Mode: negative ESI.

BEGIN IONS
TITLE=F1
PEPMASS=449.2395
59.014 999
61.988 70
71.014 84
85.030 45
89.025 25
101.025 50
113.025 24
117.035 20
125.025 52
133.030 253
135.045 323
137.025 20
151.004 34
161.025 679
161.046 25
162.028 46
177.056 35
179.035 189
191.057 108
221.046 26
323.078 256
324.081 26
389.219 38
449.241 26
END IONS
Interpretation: Fragment formulas: 161.025 C9H5O3-, 135.045 C8H7O2-, 133.030 C8H5O2-, 59.014 C2H3O2-. Ion formula probably C21H37O10-. CE 27.5.

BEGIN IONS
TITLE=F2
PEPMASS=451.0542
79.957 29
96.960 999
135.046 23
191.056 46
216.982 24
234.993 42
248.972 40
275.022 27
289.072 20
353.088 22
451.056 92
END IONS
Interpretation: Peaks explained: 248.972 C7H5O8S-, 234.993 C7H7O7S-, 191.056 C7H11O6-, 96.960 HO4S-. Ion formula probably C16H19O13S-. CE 27.5.
Structure candidates for C16H20O13S [M-H]-, most likely first: O=C(CC(OS(=O)(=O)O)c1ccc(O)c(O)c1)OC1CC(O)(C(=O)O)CC(O)C1O (in silico) 11%; not listed 89%

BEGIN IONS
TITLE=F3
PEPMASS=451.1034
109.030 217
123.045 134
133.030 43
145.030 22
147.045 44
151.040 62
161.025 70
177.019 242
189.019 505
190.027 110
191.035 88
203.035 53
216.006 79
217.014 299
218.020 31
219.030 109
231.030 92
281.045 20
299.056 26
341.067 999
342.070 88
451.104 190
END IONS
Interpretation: Peaks explained: 341.067 C18H13O7-, 177.019 C9H5O4-, 123.045 C7H7O2-, 109.030 C6H5O2-. Likely formula C24H20O9 ([M-H]-, ion C24H19O9-). Class: Flavonoids. CE 27.5.
Structure candidates for C24H20O9 [M-H]-, most likely first: Cinchonain-Ib, O=C1CC(c2ccc(O)c(O)c2)c2c(cc(O)c3c2OC(c2ccc(O)c(O)c2)C(O)C3)O1 30%; cinchonain Id, O=C1CC(c2ccc(O)c(O)c2)c2c(O)cc3c(c2O1)CC(O)C(c1ccc(O)c(O)c1)O3 21%; O=C1CC(c2ccc(O)c(O)c2)c2c(cc3c(c2O)CC(O)C(c2ccc(O)c(O)c2)O3)O1 5%; not listed 44%

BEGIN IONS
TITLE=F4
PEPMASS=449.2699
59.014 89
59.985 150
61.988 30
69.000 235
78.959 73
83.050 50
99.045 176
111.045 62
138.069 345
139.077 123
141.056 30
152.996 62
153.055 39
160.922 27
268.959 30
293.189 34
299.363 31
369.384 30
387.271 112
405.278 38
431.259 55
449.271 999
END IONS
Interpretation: Fragment formulas: 431.259 C29H35O3-, 387.271 C28H35O-, 139.077 C8H11O2-, 111.045 C6H7O2-, 99.045 C5H7O2-, 59.014 C2H3O2-. Ion formula probably C29H37O4-. CE 27.5.

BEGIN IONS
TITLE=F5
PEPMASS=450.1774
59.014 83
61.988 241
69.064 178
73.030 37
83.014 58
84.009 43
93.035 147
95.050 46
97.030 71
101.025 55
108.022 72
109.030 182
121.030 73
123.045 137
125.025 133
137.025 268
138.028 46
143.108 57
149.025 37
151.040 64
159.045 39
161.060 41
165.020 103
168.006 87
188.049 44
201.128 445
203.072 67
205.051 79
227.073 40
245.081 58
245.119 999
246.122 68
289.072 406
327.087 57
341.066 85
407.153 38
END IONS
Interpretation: Assigned ions: 289.072 C15H13O6-, 245.119 C15H17O3-, 201.128 C14H17O-. Ion formula probably C22H28NO9-. CE 27.5.

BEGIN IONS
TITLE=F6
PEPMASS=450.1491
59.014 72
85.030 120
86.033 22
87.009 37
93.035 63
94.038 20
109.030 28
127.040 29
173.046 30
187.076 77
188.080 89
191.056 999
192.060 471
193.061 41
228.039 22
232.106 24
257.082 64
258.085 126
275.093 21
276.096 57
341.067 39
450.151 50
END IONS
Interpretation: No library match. Formula: undetermined. By mass alone: 93.035 C6H5O-, 85.030 C4H5O2-, 59.014 C2H3O2-. CE 27.5.

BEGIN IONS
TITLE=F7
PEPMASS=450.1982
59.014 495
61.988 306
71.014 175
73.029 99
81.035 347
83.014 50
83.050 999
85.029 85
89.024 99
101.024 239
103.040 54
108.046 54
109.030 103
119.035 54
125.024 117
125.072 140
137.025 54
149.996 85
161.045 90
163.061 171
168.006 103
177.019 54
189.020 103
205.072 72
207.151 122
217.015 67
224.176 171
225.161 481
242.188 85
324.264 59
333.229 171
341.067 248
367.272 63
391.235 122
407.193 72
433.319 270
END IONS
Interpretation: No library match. Formula: undetermined. By mass alone: 83.050 C5H7O-, 81.035 C5H5O-, 59.014 C2H3O2-. CE 27.5.

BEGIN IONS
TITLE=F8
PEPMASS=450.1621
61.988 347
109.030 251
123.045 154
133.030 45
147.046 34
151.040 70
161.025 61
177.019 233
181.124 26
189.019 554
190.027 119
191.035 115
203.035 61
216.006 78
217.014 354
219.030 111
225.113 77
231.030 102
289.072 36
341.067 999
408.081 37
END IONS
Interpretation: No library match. Tentative formulas, best first: C18H28NO12- (85% of fragment height). Under C18H28NO12-: assigned ions: 191.035 C10H7O4-, 177.019 C9H5O4-, 123.045 C7H7O2-, 109.030 C6H5O2-. CE 27.5.

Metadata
Organism listed for the study: Schisandra chinensis
Mass spectrometer: Q Exactive
Project: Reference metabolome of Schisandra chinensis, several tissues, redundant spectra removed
